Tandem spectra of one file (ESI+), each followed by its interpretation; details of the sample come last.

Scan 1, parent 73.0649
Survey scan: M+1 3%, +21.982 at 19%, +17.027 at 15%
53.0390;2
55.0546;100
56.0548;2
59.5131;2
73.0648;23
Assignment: Ion C4H9O+, likely [M+H]+ of C4H8O; structure open. RT = 14.0 min Collision energy 30.
Fragment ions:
55.0546: C4H7+ loss of H2O
73.0648: precursor
Possible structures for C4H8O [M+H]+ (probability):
Tetrahydrofuran, C1CCOC1: 0.34
Butanone, CCC(C)=O: 0.08
2-methylpropanal, CC(C)C=O: 0.06
Cyclobutanol, OC1CCC1: 0.03
not listed: 0.49

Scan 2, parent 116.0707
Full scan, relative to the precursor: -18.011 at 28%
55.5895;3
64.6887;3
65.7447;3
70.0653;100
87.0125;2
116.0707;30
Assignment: Ion C5H10NO2+, likely [M+H]+ of C5H9NO2; structure open. This scan alone may not settle the call. RT = 14.0 min Collision energy 30.
Fragment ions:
70.0653: C4H8N+ loss of CH2O2
116.0707: precursor
Possible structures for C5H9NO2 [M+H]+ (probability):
Proline, O=C(O)C1CCCN1: 0.32
not listed: 0.68

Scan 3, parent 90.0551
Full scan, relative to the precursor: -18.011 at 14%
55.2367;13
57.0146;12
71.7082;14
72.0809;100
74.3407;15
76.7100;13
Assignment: The ion is C3H8NO2+. This scan alone may not settle the call. Some main peaks are unassigned, so the spectrum may be mixed. RT = 14.0 min Collision energy 30.

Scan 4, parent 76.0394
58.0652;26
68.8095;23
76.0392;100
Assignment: The ion is C2H6NO2+. This scan alone may not settle the call. RT = 14.0 min Collision energy 30.

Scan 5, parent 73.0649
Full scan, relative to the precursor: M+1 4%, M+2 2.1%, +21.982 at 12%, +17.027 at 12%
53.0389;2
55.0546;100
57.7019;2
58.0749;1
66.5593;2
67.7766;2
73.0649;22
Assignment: Ion C4H9O+, likely [M+H]+ of C4H8O; structure open. Class: Organooxygen compounds. RT = 14.0 min Collision energy 30.
Fragment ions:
55.0546: C4H7+ loss of H2O
73.0649: precursor
Possible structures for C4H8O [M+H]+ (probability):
Butanone, CCC(C)=O: 0.34
2-methylpropanal, CC(C)C=O: 0.19
Butanal, CCCC=O: 0.06
not listed: 0.41

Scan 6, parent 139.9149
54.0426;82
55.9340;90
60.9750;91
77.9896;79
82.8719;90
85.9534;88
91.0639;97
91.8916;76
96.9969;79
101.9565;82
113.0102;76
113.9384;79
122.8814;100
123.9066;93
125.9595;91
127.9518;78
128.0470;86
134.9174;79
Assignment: Likely inorganic or metal-containing ion. RT = 14.1 min Collision energy 30.

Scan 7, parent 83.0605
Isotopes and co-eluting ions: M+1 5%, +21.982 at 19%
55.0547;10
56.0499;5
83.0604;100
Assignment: Ion C4H7N2+, likely [M+H]+ of C4H6N2; structure open. RT = 14.1 min Collision energy 30.

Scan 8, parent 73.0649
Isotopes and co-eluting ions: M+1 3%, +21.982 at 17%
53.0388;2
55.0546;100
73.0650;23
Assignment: Ion C4H9O+, likely [M+H]+ of C4H8O; structure open. Class: Organooxygen compounds. RT = 14.1 min Collision energy 30.
Fragment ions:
55.0546: C4H7+ loss of H2O
73.0650: precursor
Possible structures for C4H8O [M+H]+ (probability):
Butanone, CCC(C)=O: 0.47
2-methylpropanal, CC(C)C=O: 0.11
not listed: 0.42

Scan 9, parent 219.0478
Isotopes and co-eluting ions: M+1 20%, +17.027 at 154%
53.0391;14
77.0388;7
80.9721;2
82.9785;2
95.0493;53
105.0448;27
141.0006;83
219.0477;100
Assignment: [M+H]+ of C12H10O2S, probably Diphenylsulfone, O=S(=O)(c1ccccc1)c1ccccc1. Class: Benzene and substituted derivatives. RT = 14.1 min Collision energy 30.
Fragment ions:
53.0391: C4H5+
77.0388: C6H5+ phenyl
95.0493: C6H7O+
141.0006: C6H5O2S+ (*S(=O)(=O)c1ccccc1)
219.0477: precursor
Possible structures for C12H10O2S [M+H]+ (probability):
Diphenylsulfone, O=S(=O)(c1ccccc1)c1ccccc1: 0.90
not listed: 0.10

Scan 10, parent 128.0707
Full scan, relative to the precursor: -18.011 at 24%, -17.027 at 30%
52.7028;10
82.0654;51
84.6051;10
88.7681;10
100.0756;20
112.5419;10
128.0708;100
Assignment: Ion C6H10NO2+, likely [M+H]+ of C6H9NO2; structure open. This scan alone may not settle the call. RT = 14.1 min Collision energy 30.
Fragment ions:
82.0654: C5H8N+ loss of CH2O2
100.0756: C5H10NO+ loss of CO
128.0708: precursor

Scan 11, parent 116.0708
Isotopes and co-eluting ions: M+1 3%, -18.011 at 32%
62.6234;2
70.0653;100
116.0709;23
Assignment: [M+H]+ of C5H9NO2, probably Proline, O=C(O)C1CCCN1. This scan alone may not settle the call. RT = 14.1 min Collision energy 30.
Fragment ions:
70.0653: C4H8N+ pyrrolinium (proline/pyrrolidine immonium)
116.0709: precursor
Possible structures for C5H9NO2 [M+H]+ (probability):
Proline, O=C(O)C1CCCN1: 0.84
not listed: 0.16

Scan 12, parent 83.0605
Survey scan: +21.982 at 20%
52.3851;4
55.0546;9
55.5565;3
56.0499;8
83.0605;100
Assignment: Ion C4H7N2+, likely [M+H]+ of C4H6N2; structure open. RT = 14.1 min Collision energy 30.

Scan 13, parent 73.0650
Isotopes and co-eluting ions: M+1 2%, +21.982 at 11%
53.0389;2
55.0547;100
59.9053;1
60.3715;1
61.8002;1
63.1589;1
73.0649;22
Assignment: The ion is C4H9O+. RT = 14.1 min Collision energy 30.
Fragment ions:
55.0547: C4H7+ loss of H2O
73.0649: precursor
Possible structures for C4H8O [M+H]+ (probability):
Butanone, CCC(C)=O: 0.34
2-methylpropanal, CC(C)C=O: 0.20
Butanal, CCCC=O: 0.06
not listed: 0.40

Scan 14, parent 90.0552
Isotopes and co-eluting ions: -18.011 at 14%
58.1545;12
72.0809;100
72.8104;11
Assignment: The ion is C3H8NO2+. This scan alone may not settle the call. Some main peaks are unassigned, so the spectrum may be mixed. RT = 14.2 min Collision energy 30.

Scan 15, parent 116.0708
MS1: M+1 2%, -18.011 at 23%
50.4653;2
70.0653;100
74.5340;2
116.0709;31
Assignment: [M+H]+ of C5H9NO2, probably Proline, O=C(O)C1CCCN1. Class: Carboxylic acids and derivatives. This scan alone may not settle the call. RT = 14.2 min Collision energy 30.
Fragment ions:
70.0653: C4H8N+ pyrrolinium (proline/pyrrolidine immonium)
116.0709: precursor
Possible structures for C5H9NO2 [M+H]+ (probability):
Proline, O=C(O)C1CCCN1: 0.89
not listed: 0.11

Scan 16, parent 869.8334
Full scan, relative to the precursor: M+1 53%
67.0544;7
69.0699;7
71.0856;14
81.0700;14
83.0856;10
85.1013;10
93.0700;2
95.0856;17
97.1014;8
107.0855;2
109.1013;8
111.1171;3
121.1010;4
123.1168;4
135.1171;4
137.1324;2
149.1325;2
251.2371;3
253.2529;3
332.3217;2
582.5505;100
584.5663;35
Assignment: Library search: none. No confident formula. Low-mass fragments fit 109.1013 C8H13+, 97.1014 C7H13+, 95.0856 C7H11+, 85.1013 C6H13+, 83.0856 C6H11+, 81.0700 C6H9+, 71.0856 C5H11+, 69.0699 C5H9+, 67.0544 C5H7+. RT = 14.2 min Collision energy 30.

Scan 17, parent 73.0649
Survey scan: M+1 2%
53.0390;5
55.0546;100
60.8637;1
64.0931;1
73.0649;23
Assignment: Ion C4H9O+, likely [M+H]+ of C4H8O; structure open. Class: Organooxygen compounds. RT = 14.2 min Collision energy 30.
Fragment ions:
55.0546: C4H7+ loss of H2O
73.0649: precursor
Possible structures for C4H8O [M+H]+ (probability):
Butanone, CCC(C)=O: 0.34
2-methylpropanal, CC(C)C=O: 0.18
Butanal, CCCC=O: 0.06
not listed: 0.42

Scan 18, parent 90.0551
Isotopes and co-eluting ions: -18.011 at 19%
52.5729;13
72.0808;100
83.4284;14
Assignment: The ion is C3H8NO2+. This scan alone may not settle the call. Some main peaks are unassigned, so the spectrum may be mixed. RT = 14.2 min Collision energy 30.

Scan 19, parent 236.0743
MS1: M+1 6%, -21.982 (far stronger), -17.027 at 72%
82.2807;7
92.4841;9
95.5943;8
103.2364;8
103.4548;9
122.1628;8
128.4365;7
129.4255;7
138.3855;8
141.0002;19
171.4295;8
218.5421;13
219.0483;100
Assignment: Ion formula probably C12H14NO2S+. RT = 14.2 min Collision energy 30.
Fragment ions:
141.0002: C6H5O2S+ loss of C6H9N
219.0483: C12H11O2S+ loss of NH3

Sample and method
Source: Arabidopsis thaliana
MS platform: Thermo Q Exactive HF hybrid Orbitrap
Method: HILIC amide, positive mode
Material: plant tissue
Dataset: Arabidopsis Nit1 knockout metabolomics
